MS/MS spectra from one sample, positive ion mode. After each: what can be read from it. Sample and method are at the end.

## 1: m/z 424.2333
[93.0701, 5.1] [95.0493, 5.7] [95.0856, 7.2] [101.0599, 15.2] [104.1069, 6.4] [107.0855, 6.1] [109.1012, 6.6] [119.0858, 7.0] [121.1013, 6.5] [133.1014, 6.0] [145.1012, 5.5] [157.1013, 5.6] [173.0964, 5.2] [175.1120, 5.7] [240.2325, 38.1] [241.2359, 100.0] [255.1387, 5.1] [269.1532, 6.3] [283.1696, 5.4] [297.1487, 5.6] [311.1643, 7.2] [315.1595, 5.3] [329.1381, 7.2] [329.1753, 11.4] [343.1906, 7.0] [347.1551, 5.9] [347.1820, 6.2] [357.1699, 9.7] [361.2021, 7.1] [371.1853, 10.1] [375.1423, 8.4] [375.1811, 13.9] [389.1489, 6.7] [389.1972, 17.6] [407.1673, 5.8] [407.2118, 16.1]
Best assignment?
Ion formula C22H34NO7+; adduct and structure open. tR 8.3 min.

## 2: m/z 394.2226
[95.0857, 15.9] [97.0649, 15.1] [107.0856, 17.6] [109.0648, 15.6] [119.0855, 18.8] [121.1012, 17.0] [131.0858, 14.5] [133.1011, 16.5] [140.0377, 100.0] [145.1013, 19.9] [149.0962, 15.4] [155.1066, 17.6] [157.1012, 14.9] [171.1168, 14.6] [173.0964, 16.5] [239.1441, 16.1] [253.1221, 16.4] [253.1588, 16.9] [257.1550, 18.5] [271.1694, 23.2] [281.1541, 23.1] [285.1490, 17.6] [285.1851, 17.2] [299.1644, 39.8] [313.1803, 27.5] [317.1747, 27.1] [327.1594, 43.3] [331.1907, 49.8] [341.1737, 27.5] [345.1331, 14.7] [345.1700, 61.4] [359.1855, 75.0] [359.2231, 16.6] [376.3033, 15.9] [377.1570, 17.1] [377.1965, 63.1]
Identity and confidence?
C21H32NO6+; most likely C21H28O6 as [M+NH4]+. No structure assigned. Estimated probability 0.95. tR 8.7 min.
Assigned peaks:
95.0857 = C7H11+
97.0649 = C6H9O+
107.0856 = C8H11+
109.0648 = C7H9O+
119.0855 = C9H11+
121.1012 = C9H13+
131.0858 = C10H11+
133.1011 = C10H13+
145.1013 = C11H13+
149.0962 = C10H13O+
155.1066 = C9H15O2+
157.1012 = C12H13+
171.1168 = C13H15+
173.0964 = C12H13O+
253.1588 = C18H21O+
271.1694 = C18H23O2+
281.1541 = C19H21O2+
285.1490 = C18H21O3+
285.1851 = C19H25O2+
299.1644 = C19H23O3+ (C2H9NO3 lost)
313.1803 = C20H25O3+ (CH7NO3 lost)
317.1747 = C19H25O4+ (C2H7NO2 lost)
327.1594 = C20H23O4+ (CH9NO2 lost)
331.1907 = C20H27O4+ (CH5NO2 lost)
345.1700 = C20H25O5+ (CH7NO lost)
359.1855 = C21H27O5+ (H2O + NH3 lost)
377.1965 = C21H29O6+ (NH3 lost)

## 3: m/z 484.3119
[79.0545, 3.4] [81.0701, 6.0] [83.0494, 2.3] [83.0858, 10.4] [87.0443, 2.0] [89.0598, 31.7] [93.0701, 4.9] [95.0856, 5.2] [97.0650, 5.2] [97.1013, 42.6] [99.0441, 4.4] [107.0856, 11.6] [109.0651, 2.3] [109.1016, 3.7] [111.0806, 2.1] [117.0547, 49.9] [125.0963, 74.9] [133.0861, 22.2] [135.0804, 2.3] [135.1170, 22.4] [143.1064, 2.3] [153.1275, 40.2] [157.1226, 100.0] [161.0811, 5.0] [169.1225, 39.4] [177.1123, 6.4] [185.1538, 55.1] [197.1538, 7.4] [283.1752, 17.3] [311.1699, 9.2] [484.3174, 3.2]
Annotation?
C22H46NO10+; most likely C22H42O10 as [M+NH4]+. No structure assigned. Estimated probability 0.88. tR 9.1 min.
Assigned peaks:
81.0701 = C6H9+
83.0858 = C6H11+
89.0598 = C4H9O2+
93.0701 = C7H9+
95.0856 = C7H11+
97.0650 = C6H9O+
97.1013 = C7H13+
99.0441 = C5H7O2+
107.0856 = C8H11+
117.0547 = C5H9O3+
125.0963 = C8H13O+
133.0861 = C6H13O3+
135.1170 = C10H15+
153.1275 = C10H17O+
157.1226 = C9H17O2+
161.0811 = C7H13O4+
169.1225 = C10H17O2+
177.1123 = C8H17O4+
185.1538 = C11H21O2+
197.1538 = C12H21O2+
283.1752 = C12H27O7+
311.1699 = C13H27O8+
484.3174 = C22H46NO10+ precursor

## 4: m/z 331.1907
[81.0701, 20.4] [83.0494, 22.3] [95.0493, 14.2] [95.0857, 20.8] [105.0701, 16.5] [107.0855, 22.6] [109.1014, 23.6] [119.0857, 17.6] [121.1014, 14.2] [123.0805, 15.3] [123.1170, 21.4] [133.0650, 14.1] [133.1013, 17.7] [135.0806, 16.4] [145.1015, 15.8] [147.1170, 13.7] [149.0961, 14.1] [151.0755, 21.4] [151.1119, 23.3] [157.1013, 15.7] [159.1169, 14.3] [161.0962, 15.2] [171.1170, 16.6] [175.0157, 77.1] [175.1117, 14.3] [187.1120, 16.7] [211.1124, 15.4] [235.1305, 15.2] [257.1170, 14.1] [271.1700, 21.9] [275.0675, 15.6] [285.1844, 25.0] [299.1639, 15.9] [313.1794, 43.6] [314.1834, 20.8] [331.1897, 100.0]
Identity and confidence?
Ion formula C20H27O4+; adduct and structure open. Estimated probability 1.00. tR 9.4 min.
Assigned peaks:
81.0701 = C6H9+
83.0494 = C5H7O+
95.0493 = C6H7O+
95.0857 = C7H11+
105.0701 = C8H9+
107.0855 = C8H11+
109.1014 = C8H13+
119.0857 = C9H11+
121.1014 = C9H13+
123.0805 = C8H11O+
123.1170 = C9H15+
133.0650 = C9H9O+
133.1013 = C10H13+
135.0806 = C9H11O+
145.1015 = C11H13+
147.1170 = C11H15+
149.0961 = C10H13O+
151.0755 = C9H11O2+
151.1119 = C10H15O+
157.1013 = C12H13+
159.1169 = C12H15+
161.0962 = C11H13O+
171.1170 = C13H15+
175.1117 = C12H15O+
187.1120 = C13H15O+
211.1124 = C15H15O+
257.1170 = C16H17O3+ (C4H10O lost)
271.1700 = C18H23O2+ (C2H4O2 lost)
285.1844 = C19H25O2+ (CH2O2 lost)
299.1639 = C19H23O3+ (CH4O lost)
313.1794 = C20H25O3+ (H2O lost)
331.1897 = C20H27O4+ precursor

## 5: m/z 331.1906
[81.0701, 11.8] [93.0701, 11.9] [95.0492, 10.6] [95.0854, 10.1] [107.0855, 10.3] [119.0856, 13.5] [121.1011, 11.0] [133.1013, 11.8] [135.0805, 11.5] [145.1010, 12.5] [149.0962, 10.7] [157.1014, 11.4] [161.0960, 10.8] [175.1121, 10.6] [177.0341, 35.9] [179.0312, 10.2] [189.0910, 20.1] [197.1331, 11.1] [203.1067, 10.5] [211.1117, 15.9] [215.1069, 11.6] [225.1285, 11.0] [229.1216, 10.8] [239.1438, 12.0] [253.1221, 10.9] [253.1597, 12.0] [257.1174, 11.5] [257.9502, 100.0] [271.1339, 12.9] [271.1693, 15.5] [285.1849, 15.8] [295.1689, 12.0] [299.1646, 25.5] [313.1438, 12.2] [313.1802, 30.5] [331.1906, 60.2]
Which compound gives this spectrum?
Ion formula C20H27O4+; adduct and structure open. Estimated probability 1.00. tR 8.6 min.
Assigned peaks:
81.0701 = C6H9+
93.0701 = C7H9+
95.0492 = C6H7O+
95.0854 = C7H11+
107.0855 = C8H11+
119.0856 = C9H11+
121.1011 = C9H13+
133.1013 = C10H13+
135.0805 = C9H11O+
145.1010 = C11H13+
149.0962 = C10H13O+
157.1014 = C12H13+
161.0960 = C11H13O+
175.1121 = C12H15O+
189.0910 = C12H13O2+
197.1331 = C15H17+
203.1067 = C13H15O2+
211.1117 = C15H15O+
215.1069 = C14H15O2+
225.1285 = C16H17O+
229.1216 = C15H17O2+
239.1438 = C17H19O+ (C3H8O3 lost)
253.1221 = C17H17O2+ (C3H10O2 lost)
253.1597 = C18H21O+ (C2H6O3 lost)
257.1174 = C16H17O3+ (C4H10O lost)
271.1339 = C17H19O3+ (C3H8O lost)
271.1693 = C18H23O2+ (C2H4O2 lost)
285.1849 = C19H25O2+ (CH2O2 lost)
295.1689 = C20H23O2+ (2 H2O lost)
299.1646 = C19H23O3+ (CH4O lost)
313.1802 = C20H25O3+ (H2O lost)
331.1906 = C20H27O4+ precursor

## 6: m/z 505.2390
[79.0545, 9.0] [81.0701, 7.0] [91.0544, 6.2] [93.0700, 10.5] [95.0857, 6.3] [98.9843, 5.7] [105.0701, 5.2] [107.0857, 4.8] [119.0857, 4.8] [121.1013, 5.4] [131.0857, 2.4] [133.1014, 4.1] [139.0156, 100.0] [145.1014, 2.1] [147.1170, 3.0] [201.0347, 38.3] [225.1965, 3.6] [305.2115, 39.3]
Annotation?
Low-mass fragments fit 121.1013 C9H13+, 105.0701 C8H9+, 95.0857 C7H11+, 93.0700 C7H9+, 91.0544 C7H7+, 81.0701 C6H9+, 79.0545 C6H7+. Formula: undetermined. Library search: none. tR 8.4 min.

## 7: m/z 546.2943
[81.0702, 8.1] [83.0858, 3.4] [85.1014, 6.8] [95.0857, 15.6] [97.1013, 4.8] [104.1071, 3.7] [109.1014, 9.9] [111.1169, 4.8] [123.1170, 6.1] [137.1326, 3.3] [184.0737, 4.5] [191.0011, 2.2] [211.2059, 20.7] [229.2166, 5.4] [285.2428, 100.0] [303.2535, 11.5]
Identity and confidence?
A weak lead: SQMG 14:0, C23H44O11S, [M+NH4]+. Estimated probability 0.67. tR 10.0 min.
Assigned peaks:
81.0702 = C6H9+
85.1014 = C6H13+
95.0857 = C7H11+
97.1013 = C7H13+
109.1014 = C8H13+
111.1169 = C8H15+
123.1170 = C9H15+
211.2059 = C14H27O+
229.2166 = C14H29O2+
285.2428 = C17H33O3+
303.2535 = C17H35O4+

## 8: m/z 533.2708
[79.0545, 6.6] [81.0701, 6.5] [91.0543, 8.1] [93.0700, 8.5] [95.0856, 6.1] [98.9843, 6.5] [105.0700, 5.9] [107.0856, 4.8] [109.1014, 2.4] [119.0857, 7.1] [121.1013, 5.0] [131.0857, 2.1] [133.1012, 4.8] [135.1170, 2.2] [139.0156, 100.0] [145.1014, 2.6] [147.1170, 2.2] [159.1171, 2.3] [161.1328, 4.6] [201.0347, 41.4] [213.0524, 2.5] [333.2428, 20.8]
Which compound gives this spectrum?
Low-mass fragments fit 119.0857 C9H11+, 105.0700 C8H9+, 95.0856 C7H11+, 93.0700 C7H9+, 91.0543 C7H7+, 81.0701 C6H9+, 79.0545 C6H7+. Formula: undetermined. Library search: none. tR 9.2 min.

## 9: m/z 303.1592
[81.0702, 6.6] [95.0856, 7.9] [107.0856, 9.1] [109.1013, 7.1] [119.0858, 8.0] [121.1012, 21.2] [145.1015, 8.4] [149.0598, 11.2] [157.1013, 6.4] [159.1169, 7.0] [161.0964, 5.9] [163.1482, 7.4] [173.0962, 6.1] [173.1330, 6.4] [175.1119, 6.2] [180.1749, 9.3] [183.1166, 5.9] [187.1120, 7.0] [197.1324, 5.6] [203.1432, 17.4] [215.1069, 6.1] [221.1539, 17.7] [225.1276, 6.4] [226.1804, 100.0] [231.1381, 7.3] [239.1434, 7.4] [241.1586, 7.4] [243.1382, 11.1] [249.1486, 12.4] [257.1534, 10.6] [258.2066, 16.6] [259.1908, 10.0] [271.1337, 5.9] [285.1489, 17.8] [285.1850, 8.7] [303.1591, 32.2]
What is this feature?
Ion formula C18H23O4+; adduct and structure open. A better scan would help confirm this. Estimated probability 0.97. tR 9.0 min.
Assigned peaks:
81.0702 = C6H9+
95.0856 = C7H11+
107.0856 = C8H11+
109.1013 = C8H13+
119.0858 = C9H11+
121.1012 = C9H13+
145.1015 = C11H13+
149.0598 = C9H9O2+
157.1013 = C12H13+
159.1169 = C12H15+
161.0964 = C11H13O+
163.1482 = C12H19+
173.0962 = C12H13O+
173.1330 = C13H17+
175.1119 = C12H15O+
183.1166 = C14H15+
187.1120 = C13H15O+
197.1324 = C15H17+
203.1432 = C14H19O+
215.1069 = C14H15O2+ (C4H8O2 lost)
221.1539 = C14H21O2+ (C4H2O2 lost)
225.1276 = C16H17O+ (C2H6O3 lost)
231.1381 = C15H19O2+ (C3H4O2 lost)
239.1434 = C17H19O+ (CH2O2 + H2O lost)
241.1586 = C17H21O+ (CH2O3 lost)
243.1382 = C16H19O2+ (C2H4O2 lost)
249.1486 = C15H21O3+ (C3H2O lost)
257.1534 = C17H21O2+ (CH2O2 lost)
271.1337 = C17H19O3+ (CH4O lost)
285.1489 = C18H21O3+ (H2O lost)
303.1591 = C18H23O4+ precursor

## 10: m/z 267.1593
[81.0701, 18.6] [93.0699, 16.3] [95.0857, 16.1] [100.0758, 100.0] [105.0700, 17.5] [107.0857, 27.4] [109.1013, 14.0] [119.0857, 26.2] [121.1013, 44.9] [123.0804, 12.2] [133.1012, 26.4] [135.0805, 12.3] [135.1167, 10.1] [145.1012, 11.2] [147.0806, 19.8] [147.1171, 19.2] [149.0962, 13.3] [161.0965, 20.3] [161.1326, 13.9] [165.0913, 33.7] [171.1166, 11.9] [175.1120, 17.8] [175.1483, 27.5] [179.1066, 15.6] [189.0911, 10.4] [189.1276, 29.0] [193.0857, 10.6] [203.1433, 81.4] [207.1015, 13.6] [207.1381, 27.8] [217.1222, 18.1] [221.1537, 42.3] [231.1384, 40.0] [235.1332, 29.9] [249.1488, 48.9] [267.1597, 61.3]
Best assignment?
Ion formula C15H23O4+; adduct and structure open. Estimated probability 1.00. tR 8.6 min.
Assigned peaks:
81.0701 = C6H9+
93.0699 = C7H9+
95.0857 = C7H11+
105.0700 = C8H9+
107.0857 = C8H11+
109.1013 = C8H13+
119.0857 = C9H11+
121.1013 = C9H13+
123.0804 = C8H11O+
133.1012 = C10H13+
135.0805 = C9H11O+
135.1167 = C10H15+
145.1012 = C11H13+
147.0806 = C10H11O+
147.1171 = C11H15+
149.0962 = C10H13O+
161.0965 = C11H13O+
161.1326 = C12H17+
165.0913 = C10H13O2+
171.1166 = C13H15+ (C2H8O4 lost)
175.1120 = C12H15O+ (C3H8O3 lost)
175.1483 = C13H19+ (C2H4O4 lost)
179.1066 = C11H15O2+ (C4H8O2 lost)
189.0911 = C12H13O2+ (C3H10O2 lost)
189.1276 = C13H17O+ (C2H6O3 lost)
193.0857 = C11H13O3+ (C4H10O lost)
203.1433 = C14H19O+ (CH2O2 + H2O lost)
207.1015 = C12H15O3+ (C3H8O lost)
207.1381 = C13H19O2+ (C2H4O2 lost)
217.1222 = C14H17O2+ (CH6O2 lost)
221.1537 = C14H21O2+ (CH2O2 lost)
231.1384 = C15H19O2+ (2 H2O lost)
235.1332 = C14H19O3+ (CH4O lost)
249.1488 = C15H21O3+ (H2O lost)
267.1597 = C15H23O4+ precursor

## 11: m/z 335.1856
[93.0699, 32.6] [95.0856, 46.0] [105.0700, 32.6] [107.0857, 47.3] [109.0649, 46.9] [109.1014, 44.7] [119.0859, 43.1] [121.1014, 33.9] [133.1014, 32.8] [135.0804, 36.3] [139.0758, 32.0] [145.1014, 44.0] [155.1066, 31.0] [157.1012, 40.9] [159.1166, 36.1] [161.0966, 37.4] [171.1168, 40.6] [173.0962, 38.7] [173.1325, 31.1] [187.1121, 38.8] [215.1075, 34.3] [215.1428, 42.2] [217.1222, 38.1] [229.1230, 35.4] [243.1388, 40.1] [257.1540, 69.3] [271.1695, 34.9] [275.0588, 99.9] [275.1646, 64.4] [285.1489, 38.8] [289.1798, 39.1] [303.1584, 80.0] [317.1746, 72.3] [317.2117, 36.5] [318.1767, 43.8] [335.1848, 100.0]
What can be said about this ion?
Ion formula C19H27O5+; adduct and structure open. Estimated probability 0.99. tR 8.9 min.
Assigned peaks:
93.0699 = C7H9+
95.0856 = C7H11+
105.0700 = C8H9+
107.0857 = C8H11+
109.0649 = C7H9O+
109.1014 = C8H13+
119.0859 = C9H11+
121.1014 = C9H13+
133.1014 = C10H13+
135.0804 = C9H11O+
139.0758 = C8H11O2+
145.1014 = C11H13+
155.1066 = C9H15O2+
157.1012 = C12H13+
159.1166 = C12H15+
161.0966 = C11H13O+
171.1168 = C13H15+
173.0962 = C12H13O+
173.1325 = C13H17+
187.1121 = C13H15O+
215.1075 = C14H15O2+
215.1428 = C15H19O+
217.1222 = C14H17O2+
229.1230 = C15H17O2+
243.1388 = C16H19O2+ (C3H8O3 lost)
257.1540 = C17H21O2+ (C2H6O3 lost)
271.1695 = C18H23O2+ (CH2O2 + H2O lost)
275.1646 = C17H23O3+ (C2H4O2 lost)
285.1489 = C18H21O3+ (CH6O2 lost)
289.1798 = C18H25O3+ (CH2O2 lost)
303.1584 = C18H23O4+ (CH4O lost)
317.1746 = C19H25O4+ (H2O lost)
335.1848 = C19H27O5+ precursor

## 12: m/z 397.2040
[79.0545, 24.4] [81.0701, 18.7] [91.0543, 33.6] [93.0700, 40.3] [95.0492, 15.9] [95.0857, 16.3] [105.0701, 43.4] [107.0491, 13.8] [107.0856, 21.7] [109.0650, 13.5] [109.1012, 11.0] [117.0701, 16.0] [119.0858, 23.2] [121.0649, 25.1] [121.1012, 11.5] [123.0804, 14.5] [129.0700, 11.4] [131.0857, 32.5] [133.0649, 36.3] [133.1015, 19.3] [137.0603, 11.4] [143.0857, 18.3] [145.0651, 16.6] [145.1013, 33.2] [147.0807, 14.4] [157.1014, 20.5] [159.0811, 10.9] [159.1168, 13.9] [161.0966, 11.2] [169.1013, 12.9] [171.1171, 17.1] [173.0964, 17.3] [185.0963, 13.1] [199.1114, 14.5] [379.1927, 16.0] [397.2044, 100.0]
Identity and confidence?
Precursor loses H2O to 379.1927. Tentative formulas, best first: C24H30ClN2O+ (score 0.58, explains 96%); C21H33O5S+ (score 0.24, explains 96%); C23H30N2O2P+ (score 0.15, explains 100%). Top candidate: [M+H]+ of C24H29ClN2O. Assuming C24H30ClN2O+: fragments: 199.1114 C14H15O+, 185.0963 C13H13O+, 173.0964 C12H13O+, 171.1171 C13H15+, 169.1013 C13H13+, 161.0966 C11H13O+, 159.1168 C12H15+, 159.0811 C11H11O+, 157.1014 C12H13+, 147.0807 C10H11O+, 145.1013 C11H13+, 145.0651 C10H9O+, 143.0857 C11H11+, 133.1015 C10H13+, 133.0649 C9H9O+, 131.0857 C10H11+, 129.0700 C10H9+, 123.0804 C8H11O+, 121.1012 C9H13+, 121.0649 C8H9O+, 119.0858 C9H11+, 117.0701 C9H9+, 109.1012 C8H13+, 109.0650 C7H9O+, 107.0856 C8H11+, 107.0491 C7H7O+, 105.0701 C8H9+, 95.0857 C7H11+, 95.0492 C6H7O+, 93.0700 C7H9+, 91.0543 C7H7+, 81.0701 C6H9+, 79.0545 C6H7+. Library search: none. tR 8.8 min.

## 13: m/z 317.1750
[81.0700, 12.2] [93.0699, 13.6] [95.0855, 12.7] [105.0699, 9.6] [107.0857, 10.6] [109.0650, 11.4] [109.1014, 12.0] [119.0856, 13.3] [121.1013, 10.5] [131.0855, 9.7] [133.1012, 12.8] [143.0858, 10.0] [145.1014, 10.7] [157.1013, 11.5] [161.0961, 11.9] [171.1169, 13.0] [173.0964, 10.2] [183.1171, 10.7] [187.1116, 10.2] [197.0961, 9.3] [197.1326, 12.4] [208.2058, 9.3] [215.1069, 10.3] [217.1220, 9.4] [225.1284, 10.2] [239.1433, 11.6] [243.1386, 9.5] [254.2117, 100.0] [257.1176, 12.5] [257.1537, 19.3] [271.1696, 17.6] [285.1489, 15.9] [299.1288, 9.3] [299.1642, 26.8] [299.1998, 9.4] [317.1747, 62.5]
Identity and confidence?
Ion formula C19H25O4+; adduct and structure open. Estimated probability 1.00. tR 8.6 min.
Assigned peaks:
81.0700 = C6H9+
93.0699 = C7H9+
95.0855 = C7H11+
105.0699 = C8H9+
107.0857 = C8H11+
109.0650 = C7H9O+
109.1014 = C8H13+
119.0856 = C9H11+
121.1013 = C9H13+
131.0855 = C10H11+
133.1012 = C10H13+
143.0858 = C11H11+
145.1014 = C11H13+
157.1013 = C12H13+
161.0961 = C11H13O+
171.1169 = C13H15+
173.0964 = C12H13O+
183.1171 = C14H15+
187.1116 = C13H15O+
197.0961 = C14H13O+
197.1326 = C15H17+
215.1069 = C14H15O2+
217.1220 = C14H17O2+
225.1284 = C16H17O+ (C3H8O3 lost)
239.1433 = C17H19O+ (C2H6O3 lost)
243.1386 = C16H19O2+ (C3H6O2 lost)
257.1176 = C16H17O3+ (C3H8O lost)
257.1537 = C17H21O2+ (C2H4O2 lost)
271.1696 = C18H23O2+ (CH2O2 lost)
285.1489 = C18H21O3+ (CH4O lost)
299.1642 = C19H23O3+ (H2O lost)
317.1747 = C19H25O4+ precursor

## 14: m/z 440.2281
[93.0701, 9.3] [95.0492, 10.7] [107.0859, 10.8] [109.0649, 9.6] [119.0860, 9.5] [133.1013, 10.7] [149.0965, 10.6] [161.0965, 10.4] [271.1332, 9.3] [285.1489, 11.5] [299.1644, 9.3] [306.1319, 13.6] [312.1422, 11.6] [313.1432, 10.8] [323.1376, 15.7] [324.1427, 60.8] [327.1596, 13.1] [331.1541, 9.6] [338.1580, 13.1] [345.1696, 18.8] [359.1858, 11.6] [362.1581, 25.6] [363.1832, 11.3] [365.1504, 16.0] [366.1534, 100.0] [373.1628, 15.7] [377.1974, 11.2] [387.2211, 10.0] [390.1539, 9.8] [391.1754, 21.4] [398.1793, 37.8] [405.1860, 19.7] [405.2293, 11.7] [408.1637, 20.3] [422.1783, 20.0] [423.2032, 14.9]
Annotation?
C22H34NO8+; most likely C22H30O8 as [M+NH4]+. No structure assigned. tR 8.3 min.

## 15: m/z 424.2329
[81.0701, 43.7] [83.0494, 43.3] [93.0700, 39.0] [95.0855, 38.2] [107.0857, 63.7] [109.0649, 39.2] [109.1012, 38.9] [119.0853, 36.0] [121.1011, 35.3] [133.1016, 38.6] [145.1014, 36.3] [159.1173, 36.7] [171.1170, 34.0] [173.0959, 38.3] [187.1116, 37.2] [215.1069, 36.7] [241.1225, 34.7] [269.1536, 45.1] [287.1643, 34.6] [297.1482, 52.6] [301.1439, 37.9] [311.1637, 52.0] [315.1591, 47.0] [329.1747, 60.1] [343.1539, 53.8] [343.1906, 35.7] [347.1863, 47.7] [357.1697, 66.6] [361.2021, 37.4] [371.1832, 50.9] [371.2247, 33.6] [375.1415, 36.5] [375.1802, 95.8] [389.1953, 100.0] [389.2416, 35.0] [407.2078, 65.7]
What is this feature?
C22H34NO7+; most likely C22H30O7 as [M+NH4]+. No structure assigned. A better scan would help confirm this. Estimated probability 0.92. tR 8.7 min.
Assigned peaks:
81.0701 = C6H9+
83.0494 = C5H7O+
93.0700 = C7H9+
95.0855 = C7H11+
107.0857 = C8H11+
109.0649 = C7H9O+
109.1012 = C8H13+
119.0853 = C9H11+
121.1011 = C9H13+
133.1016 = C10H13+
145.1014 = C11H13+
159.1173 = C12H15+
171.1170 = C13H15+
173.0959 = C12H13O+
187.1116 = C13H15O+
215.1069 = C14H15O2+
287.1643 = C18H23O3+
297.1482 = C19H21O3+
311.1637 = C20H23O3+
315.1591 = C19H23O4+
329.1747 = C20H25O4+ (C2H9NO3 lost)
343.1539 = C20H23O5+ (C2H11NO2 lost)
343.1906 = C21H27O4+ (CH7NO3 lost)
347.1863 = C20H27O5+ (C2H7NO2 lost)
357.1697 = C21H25O5+ (CH9NO2 lost)
361.2021 = C21H29O5+ (CH5NO2 lost)
375.1802 = C21H27O6+ (CH7NO lost)
389.1953 = C22H29O6+ (H2O + NH3 lost)
407.2078 = C22H31O7+ (NH3 lost)

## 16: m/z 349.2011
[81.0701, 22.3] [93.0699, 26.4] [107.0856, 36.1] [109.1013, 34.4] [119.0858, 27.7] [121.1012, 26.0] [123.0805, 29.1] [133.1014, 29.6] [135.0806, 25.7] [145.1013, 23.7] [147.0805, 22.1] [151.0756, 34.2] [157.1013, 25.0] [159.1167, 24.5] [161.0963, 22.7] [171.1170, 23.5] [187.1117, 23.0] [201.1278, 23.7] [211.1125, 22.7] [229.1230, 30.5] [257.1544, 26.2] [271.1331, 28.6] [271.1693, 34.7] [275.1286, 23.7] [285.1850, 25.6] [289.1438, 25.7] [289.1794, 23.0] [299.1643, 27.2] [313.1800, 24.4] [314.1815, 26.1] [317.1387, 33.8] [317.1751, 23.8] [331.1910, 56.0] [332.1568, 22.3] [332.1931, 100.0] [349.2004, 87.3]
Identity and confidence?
C20H29O5+; most likely C20H28O5 as [M+H]+. No structure assigned. Estimated probability 0.85. tR 8.8 min.
Assigned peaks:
81.0701 = C6H9+
93.0699 = C7H9+
107.0856 = C8H11+
109.1013 = C8H13+
119.0858 = C9H11+
121.1012 = C9H13+
123.0805 = C8H11O+
133.1014 = C10H13+
135.0806 = C9H11O+
145.1013 = C11H13+
147.0805 = C10H11O+
151.0756 = C9H11O2+
157.1013 = C12H13+
159.1167 = C12H15+
161.0963 = C11H13O+
171.1170 = C13H15+
187.1117 = C13H15O+
201.1278 = C14H17O+
229.1230 = C15H17O2+
257.1544 = C17H21O2+ (C3H8O3 lost)
271.1331 = C17H19O3+ (C3H10O2 lost)
271.1693 = C18H23O2+ (C2H6O3 lost)
275.1286 = C16H19O4+ (C4H10O lost)
285.1850 = C19H25O2+ (CH2O2 + H2O lost)
289.1438 = C17H21O4+ (C3H8O lost)
289.1794 = C18H25O3+ (C2H4O2 lost)
299.1643 = C19H23O3+ (CH6O2 lost)
313.1800 = C20H25O3+ (2 H2O lost)
317.1751 = C19H25O4+ (CH4O lost)
331.1910 = C20H27O4+ (H2O lost)
349.2004 = C20H29O5+ precursor

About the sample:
Source given for the study: Ocean Environmental Samples
Instrument: Q Exactive
This injection: method: Q Exactive
Study: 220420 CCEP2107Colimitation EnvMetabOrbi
